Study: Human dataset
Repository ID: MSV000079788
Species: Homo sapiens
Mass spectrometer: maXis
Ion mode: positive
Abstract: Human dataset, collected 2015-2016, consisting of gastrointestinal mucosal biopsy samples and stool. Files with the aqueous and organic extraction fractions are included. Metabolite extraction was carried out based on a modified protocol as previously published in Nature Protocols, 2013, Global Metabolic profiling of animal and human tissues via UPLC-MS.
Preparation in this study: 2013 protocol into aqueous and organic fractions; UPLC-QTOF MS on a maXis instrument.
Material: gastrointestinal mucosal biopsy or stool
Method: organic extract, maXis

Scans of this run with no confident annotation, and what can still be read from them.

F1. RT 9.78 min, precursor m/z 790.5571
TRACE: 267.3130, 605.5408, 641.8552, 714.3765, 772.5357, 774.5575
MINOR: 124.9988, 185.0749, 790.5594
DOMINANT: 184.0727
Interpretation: Likely formula C42H80NO10P ([M+H]+, ion C42H81NO10P+). Class: Glycerophospholipids. Confidence 0.80.
Annotated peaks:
790.5594 C42H81NO10P+ (precursor)
124.9988 C2H6O4P+

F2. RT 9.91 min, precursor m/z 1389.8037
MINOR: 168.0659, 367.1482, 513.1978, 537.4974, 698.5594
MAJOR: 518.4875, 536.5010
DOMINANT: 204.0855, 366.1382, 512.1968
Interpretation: [M+H]+ of C66H120N2O28; a weak lead is Fuc-GA1 t18:0/16:1, CCCCCCC=CCCCCCCCC(=O)NC(COC1OC(CO)C(OC2OC(CO)C(OC3OC(CO)C(O)C(OC4OC(CO)C(O)C(O)C4OC4OC(C)C(O)C(O)C4O)C3NC(C)=O)C(O)C2O)C(O)C1O)C(O)C(O)CCCCCCCCCCCCCC or something close to it. Class: Sphingolipids. Confidence 0.51.
Annotated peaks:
518.4875 C34H64NO2+
366.1382 C14H24NO10+
204.0855 C8H14NO5+
168.0659 C8H10NO3+

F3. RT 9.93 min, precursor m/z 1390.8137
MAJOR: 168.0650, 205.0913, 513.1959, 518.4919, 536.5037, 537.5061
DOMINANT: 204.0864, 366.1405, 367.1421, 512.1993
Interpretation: [M+H]+ of C66H120N2O28; a weak lead is Fuc-GA1 t18:0/16:1, CCCCCCC=CCCCCCCCC(=O)NC(COC1OC(CO)C(OC2OC(CO)C(OC3OC(CO)C(O)C(OC4OC(CO)C(O)C(O)C4OC4OC(C)C(O)C(O)C4O)C3NC(C)=O)C(O)C2O)C(O)C1O)C(O)C(O)CCCCCCCCCCCCCC or something close to it. Class: Sphingolipids. What was isolated is the M+1 isotope of that ion. Confidence 0.51.

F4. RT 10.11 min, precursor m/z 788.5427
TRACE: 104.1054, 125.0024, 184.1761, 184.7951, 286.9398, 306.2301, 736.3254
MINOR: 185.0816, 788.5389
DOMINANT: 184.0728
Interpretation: Likely formula C42H78NO10P ([M+H]+, ion C42H79NO10P+). Class: Glycerophospholipids. Confidence 0.81.
Annotated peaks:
788.5389 C42H79NO10P+ (precursor)
185.0816 C9H13O4+

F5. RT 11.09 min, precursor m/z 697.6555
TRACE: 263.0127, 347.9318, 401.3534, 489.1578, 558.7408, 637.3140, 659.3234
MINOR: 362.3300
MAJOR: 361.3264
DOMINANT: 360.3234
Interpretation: Tentatively the lipid FA 22:1 amide (C22H43NO, [2M+Na]+). This ion alone may not settle the call. Confidence 0.93.

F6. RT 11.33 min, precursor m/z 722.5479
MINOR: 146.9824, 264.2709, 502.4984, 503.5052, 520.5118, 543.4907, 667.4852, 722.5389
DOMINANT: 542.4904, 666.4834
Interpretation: Probably HexCer 34:1;O2, C40H77NO8, as [M+Na]+. This ion alone may not settle the call. Confidence 0.73.
Annotated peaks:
542.4904 C34H65NNaO2+
520.5118 C34H66NO2+

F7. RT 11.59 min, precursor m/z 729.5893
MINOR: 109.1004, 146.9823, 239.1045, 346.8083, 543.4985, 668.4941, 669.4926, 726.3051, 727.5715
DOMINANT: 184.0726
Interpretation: Probably SM 36:2;O2, C41H81N2O6P, as [M+H]+. Confidence 0.78.
Annotated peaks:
109.1004 C8H13+

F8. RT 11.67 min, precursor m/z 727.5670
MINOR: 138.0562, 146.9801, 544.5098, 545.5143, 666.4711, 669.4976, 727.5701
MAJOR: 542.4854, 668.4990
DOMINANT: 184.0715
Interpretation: Tentative composition C39H81N2NaO6P+. This ion alone may not settle the call. Confidence 0.87.
Annotated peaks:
727.5701 C39H81N2NaO6P+ (precursor)
669.4976 C35H71N2NaO6P+ (loss of C4H10)
668.4990 C36H72NNaO6P+ (loss of C3H9N)
544.5098 C36H66NO2+
